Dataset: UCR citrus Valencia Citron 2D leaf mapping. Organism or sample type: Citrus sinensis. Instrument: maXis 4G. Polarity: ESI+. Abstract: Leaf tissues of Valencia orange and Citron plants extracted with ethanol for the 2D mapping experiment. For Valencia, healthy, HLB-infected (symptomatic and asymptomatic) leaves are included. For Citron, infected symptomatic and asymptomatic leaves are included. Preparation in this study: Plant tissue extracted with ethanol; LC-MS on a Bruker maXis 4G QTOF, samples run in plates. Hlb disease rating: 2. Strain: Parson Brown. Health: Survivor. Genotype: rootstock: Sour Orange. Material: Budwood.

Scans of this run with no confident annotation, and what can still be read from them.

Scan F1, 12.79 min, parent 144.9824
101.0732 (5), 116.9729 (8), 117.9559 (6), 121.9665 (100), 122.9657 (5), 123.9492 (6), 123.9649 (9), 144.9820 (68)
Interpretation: Reads as inorganic or metal-containing ion.

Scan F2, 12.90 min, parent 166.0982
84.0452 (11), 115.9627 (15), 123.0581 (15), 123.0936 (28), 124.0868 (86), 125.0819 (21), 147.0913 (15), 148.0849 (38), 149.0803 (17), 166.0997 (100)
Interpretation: Precursor loses C2H2O to 124.0868. Fragments with one fitting formula: 84.0452 C4H6NO+.

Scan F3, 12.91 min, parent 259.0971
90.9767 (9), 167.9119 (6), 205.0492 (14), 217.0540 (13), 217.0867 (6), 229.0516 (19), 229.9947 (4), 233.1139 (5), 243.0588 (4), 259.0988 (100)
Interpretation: Ion formula probably C15H15O4+.

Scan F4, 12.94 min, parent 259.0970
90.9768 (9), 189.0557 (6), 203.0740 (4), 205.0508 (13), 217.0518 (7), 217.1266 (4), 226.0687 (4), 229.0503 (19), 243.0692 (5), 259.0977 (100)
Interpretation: Ion formula probably C15H15O4+.

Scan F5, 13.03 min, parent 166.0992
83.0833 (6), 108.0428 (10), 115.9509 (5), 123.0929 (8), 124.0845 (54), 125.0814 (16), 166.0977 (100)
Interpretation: Ion formula probably C8H12N3O+. A better scan would help confirm this.

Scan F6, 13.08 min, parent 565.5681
281.2960 (7, C18H37N2+), 282.2802 (57, C18H36NO+), 283.2832 (10), 299.3058 (10, C18H39N2O+), 309.3268 (9, C20H41N2+), 310.3110 (52, C20H40NO+), 311.3169 (10), 327.3390 (7, C20H43N2O+), 328.3377 (4), 565.5679 (100, C36H73N2O2+ (precursor))
Interpretation: [M+H]+ of C36H72N2O2; probably N-[2-(hexadecanoylamino)ethyl]octadecanamide, CCCCCCCCCCCCCCCCCC(=O)NCCNC(=O)CCCCCCCCCCCCCCC or a near isomer.
Ranked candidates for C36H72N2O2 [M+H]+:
  N-[2-(hexadecanoylamino)ethyl]octadecanamide, CCCCCCCCCCCCCCCCCC(=O)NCCNC(=O)CCCCCCCCCCCCCCC (0.73)
  other (0.27)

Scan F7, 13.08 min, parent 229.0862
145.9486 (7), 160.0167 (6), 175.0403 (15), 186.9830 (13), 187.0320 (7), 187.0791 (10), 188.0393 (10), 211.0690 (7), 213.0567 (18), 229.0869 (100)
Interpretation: Ion formula probably C14H13O3+.

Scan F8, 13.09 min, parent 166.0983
96.9208 (4), 107.0596 (4, C6H7N2+ (loss of C2H5NO)), 123.0902 (9, C7H11N2+ (loss of HNCO)), 124.0316 (6), 124.0867 (29, C6H10N3+ (loss of C2H2O)), 125.0841 (24), 126.0568 (5), 126.1307 (7), 166.0972 (100, C8H12N3O+ (precursor))
Interpretation: Ion formula probably C8H12N3O+.

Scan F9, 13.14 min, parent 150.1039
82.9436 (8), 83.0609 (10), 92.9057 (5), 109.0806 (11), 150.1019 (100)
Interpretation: Ion formula probably C8H12N3+. A better scan would help confirm this.

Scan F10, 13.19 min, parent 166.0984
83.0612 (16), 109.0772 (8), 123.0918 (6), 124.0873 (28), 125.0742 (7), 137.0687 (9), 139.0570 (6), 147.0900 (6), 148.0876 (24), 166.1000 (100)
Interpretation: Precursor loses H2O to 148.0876, C2H2O to 124.0873, HNCO to 123.0918. Fragments with one fitting formula: 123.0918 C7H11N2+, 109.0772 C6H9N2+, 83.0612 C4H7N2+. Candidate ion formulas, none certain: C8H12N3O+, score 0.19.

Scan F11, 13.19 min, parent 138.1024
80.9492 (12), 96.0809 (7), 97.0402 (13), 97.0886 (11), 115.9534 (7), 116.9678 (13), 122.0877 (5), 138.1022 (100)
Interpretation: Ion formula probably C7H12N3+. A better scan would help confirm this.

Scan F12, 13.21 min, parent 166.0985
80.9434 (5), 122.0743 (6), 124.0872 (69, C6H10N3+ (loss of C2H2O)), 125.0783 (15), 126.0599 (8), 126.0740 (9), 137.1067 (7), 149.0706 (14, C8H9N2O+ (loss of NH3)), 150.0928 (6), 166.0977 (100, C8H12N3O+ (precursor))
Interpretation: Ion formula probably C8H12N3O+. A better scan would help confirm this.

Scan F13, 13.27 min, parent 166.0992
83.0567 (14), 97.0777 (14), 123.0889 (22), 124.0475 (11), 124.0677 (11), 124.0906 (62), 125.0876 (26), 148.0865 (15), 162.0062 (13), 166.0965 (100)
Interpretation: Composition C8H12N3O+; not identified further. A better scan would help confirm this.

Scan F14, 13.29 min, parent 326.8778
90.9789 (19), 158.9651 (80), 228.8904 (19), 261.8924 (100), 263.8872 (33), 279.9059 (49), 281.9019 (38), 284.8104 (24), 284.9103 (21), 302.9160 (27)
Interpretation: Reads as inorganic or metal-containing ion. A better scan would help confirm this.

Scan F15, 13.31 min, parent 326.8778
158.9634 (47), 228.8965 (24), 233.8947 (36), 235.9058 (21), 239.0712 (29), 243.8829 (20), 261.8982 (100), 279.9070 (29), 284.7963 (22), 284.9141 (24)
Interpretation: Reads as inorganic or metal-containing ion. A better scan would help confirm this.

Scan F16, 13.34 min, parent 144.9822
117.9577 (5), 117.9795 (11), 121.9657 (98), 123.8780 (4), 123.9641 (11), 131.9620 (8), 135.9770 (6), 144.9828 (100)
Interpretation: Reads as inorganic or metal-containing ion.

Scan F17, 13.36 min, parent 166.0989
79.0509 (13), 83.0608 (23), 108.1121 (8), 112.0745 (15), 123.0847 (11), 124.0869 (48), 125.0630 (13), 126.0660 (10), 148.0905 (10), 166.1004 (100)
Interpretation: Fragments with one fitting formula: 83.0608 C4H7N2+. Candidate ion formulas, none certain: C8H12N3O+, score 0.37.

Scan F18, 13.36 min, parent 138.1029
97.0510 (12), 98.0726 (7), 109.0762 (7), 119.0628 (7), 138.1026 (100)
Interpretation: Likely formula C7H11N3 ([M+H]+, ion C7H12N3+).

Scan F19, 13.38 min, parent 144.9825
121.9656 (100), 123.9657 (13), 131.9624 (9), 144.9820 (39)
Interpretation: Reads as inorganic or metal-containing ion.

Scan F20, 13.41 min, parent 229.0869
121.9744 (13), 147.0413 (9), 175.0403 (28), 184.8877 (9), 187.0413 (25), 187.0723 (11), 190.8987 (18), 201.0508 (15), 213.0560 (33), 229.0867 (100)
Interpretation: Ion formula probably C14H13O3+.

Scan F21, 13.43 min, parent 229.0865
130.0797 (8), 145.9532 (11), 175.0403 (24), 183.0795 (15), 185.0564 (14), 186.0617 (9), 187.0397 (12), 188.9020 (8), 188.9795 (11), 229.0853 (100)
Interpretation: Ion formula probably C14H13O3+.

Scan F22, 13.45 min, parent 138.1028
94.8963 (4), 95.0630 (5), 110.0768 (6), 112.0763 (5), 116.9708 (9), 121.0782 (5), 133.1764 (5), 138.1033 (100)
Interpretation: Composition C7H12N3+; not identified further. A better scan would help confirm this.

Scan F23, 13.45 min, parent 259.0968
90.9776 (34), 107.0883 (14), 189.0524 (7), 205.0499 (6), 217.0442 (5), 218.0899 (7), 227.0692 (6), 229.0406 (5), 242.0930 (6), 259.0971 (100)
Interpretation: Ion formula probably C15H15O4+.

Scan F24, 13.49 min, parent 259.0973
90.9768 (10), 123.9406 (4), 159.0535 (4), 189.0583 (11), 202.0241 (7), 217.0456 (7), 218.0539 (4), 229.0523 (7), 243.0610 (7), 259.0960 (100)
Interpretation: Ion formula probably C15H15O4+.

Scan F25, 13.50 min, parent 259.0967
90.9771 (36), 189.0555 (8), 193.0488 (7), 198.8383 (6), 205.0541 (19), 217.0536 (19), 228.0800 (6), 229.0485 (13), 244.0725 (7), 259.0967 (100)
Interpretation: Ion formula probably C15H15O4+.

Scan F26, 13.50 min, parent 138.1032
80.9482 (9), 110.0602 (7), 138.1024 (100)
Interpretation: Ion formula probably C7H12N3+.

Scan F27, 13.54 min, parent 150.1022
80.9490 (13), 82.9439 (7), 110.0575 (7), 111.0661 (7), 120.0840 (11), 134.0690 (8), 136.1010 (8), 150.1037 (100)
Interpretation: Ion formula probably C8H12N3+. A better scan would help confirm this.

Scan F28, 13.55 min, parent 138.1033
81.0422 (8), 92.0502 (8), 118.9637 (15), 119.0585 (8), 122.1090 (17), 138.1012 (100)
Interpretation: Ion formula probably C7H12N3+. A better scan would help confirm this.

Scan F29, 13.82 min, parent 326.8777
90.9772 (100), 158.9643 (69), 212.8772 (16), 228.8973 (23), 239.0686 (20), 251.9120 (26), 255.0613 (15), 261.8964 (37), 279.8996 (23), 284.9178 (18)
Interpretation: Probably not a sample metabolite as such: salt cluster ion, C2H4O4Cl2F3Na3K+. A better scan would help confirm this.

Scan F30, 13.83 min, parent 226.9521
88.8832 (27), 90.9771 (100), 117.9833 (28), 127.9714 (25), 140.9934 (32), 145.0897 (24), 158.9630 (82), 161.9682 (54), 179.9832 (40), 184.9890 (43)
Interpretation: Reads as inorganic or metal-containing ion. A better scan would help confirm this.
